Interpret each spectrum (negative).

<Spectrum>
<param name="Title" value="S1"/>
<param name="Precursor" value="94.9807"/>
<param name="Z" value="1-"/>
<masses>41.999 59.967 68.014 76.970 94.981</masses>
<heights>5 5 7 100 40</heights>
<label>"" "" "" "CHO2S- (loss of H2O)" "CH3O3S- precursor"</label>
</Spectrum>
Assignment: The ion is CH3O3S-. This scan alone may not settle the call. Estimated probability 0.98. Retention time: 0.1 min. CE 77.
Chance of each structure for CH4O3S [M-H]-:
- Methanesulfonic acid, CS(=O)(=O)O: 0.22
- C=S(=O)(O)O: 0.05
- hydroxymethanesulfinic acid, O=S(O)CO: 0.03
- other: 0.70

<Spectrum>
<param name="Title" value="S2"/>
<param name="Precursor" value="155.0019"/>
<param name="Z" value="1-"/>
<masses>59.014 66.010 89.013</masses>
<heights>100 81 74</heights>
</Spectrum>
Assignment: Ion formula probably C3H7O5S-. This scan alone may not settle the call. Retention time: 0.0 min. CE 77.

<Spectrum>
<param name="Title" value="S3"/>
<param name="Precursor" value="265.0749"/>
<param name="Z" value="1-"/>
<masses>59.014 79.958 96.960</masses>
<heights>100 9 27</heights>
<label>"C2H3O2-" "" "HO4S- (loss of C10H16O2)"</label>
</Spectrum>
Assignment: Ion formula probably C10H17O6S-. This scan alone may not settle the call. Estimated probability 0.87. Retention time: 0.1 min. CE 77.

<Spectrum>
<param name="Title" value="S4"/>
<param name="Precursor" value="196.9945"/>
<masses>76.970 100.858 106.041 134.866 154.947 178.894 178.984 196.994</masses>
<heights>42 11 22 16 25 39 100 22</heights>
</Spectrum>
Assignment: Reads as inorganic or metal-containing ion. Estimated probability 0.80. Retention time: 0.1 min. CE 77.

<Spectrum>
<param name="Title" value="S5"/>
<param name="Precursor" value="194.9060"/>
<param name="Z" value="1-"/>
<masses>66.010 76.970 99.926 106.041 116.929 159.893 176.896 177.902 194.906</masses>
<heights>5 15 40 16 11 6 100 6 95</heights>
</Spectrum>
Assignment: Reads as inorganic or metal-containing ion. Estimated probability 0.80. Retention time: 0.0 min. CE 77.

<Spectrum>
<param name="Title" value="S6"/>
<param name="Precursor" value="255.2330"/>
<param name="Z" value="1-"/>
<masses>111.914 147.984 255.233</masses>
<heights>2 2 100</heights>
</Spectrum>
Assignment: The ion is C16H31O2-. This scan alone may not settle the call. Retention time: 0.1 min. CE 77.

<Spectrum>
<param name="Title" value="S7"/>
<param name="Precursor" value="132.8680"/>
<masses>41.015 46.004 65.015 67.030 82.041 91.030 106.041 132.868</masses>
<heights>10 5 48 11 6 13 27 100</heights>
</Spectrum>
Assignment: Unassigned. The spectrum may be mixed. Retention time: 0.1 min. CE 77.

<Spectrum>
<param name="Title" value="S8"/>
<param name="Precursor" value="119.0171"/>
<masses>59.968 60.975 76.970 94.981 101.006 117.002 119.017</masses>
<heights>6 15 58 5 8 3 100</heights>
<label>"" "CHOS- (loss of C3H6O)" "CHO2S- (loss of C3H6)" "" "C4H5OS- (loss of H2O)" "" "C4H7O2S- precursor"</label>
</Spectrum>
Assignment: Ion formula probably C4H7O2S-. Likely class: Sulfonyls. Estimated probability 0.51. Retention time: 0.1 min. CE 77.

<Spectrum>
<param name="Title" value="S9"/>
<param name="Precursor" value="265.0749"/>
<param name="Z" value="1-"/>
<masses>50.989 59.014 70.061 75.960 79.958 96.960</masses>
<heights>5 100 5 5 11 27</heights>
<label>"" "C2H3O2-" "" "" "" "HO4S- (loss of C10H16O2)"</label>
</Spectrum>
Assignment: Ion formula probably C10H17O6S-. This scan alone may not settle the call. Estimated probability 0.87. Retention time: 0.0 min. CE 77.

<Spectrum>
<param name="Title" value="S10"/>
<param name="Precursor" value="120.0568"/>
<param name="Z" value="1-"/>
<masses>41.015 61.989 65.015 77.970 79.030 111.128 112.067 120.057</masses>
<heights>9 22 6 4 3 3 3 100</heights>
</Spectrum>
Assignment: The ion is C6H6N3-. Retention time: 0.1 min. CE 77.

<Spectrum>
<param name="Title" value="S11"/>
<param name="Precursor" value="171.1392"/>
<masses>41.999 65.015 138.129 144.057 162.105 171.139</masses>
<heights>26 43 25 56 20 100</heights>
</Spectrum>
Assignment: Ion formula probably C10H19O2-. The spectrum may be mixed. Retention time: 0.1 min. CE 77.

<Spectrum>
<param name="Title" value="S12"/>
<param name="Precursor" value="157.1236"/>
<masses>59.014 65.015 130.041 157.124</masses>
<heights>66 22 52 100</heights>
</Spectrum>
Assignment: Likely formula C9H18O2 ([M-H]-, ion C9H17O2-). The spectrum may be mixed. Retention time: 0.1 min. CE 77.

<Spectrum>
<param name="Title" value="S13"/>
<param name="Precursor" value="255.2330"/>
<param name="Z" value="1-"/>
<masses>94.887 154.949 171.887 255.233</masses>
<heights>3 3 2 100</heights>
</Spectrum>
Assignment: Ion formula probably C16H31O2-. Retention time: 0.0 min. CE 77.

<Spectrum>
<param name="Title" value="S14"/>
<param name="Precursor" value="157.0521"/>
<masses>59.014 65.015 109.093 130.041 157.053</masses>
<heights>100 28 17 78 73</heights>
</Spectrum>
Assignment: Likely formula C8H6N4 ([M-H]-, ion C8H5N4-). The spectrum may be mixed. Retention time: 0.1 min. CE 77.

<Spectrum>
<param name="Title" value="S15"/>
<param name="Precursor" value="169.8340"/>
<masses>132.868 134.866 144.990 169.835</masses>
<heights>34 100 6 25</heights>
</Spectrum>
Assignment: Reads as inorganic or metal-containing ion. This scan alone may not settle the call. Estimated probability 0.78. Retention time: 0.1 min. CE 77.

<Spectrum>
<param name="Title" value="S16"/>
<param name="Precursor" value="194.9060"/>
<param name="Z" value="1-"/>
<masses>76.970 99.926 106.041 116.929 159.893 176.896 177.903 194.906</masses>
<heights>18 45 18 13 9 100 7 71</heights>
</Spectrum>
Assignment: Reads as inorganic or metal-containing ion. Estimated probability 0.80. Retention time: 0.1 min. CE 77.

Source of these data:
Sample origin: Escherichia coli
Acquired on: Thermo Orbitrap Exploris 240
Material: bacterial cell pellet
Time: 0 h
Strain: clinical isolate
Dose: 4x MIC
Project: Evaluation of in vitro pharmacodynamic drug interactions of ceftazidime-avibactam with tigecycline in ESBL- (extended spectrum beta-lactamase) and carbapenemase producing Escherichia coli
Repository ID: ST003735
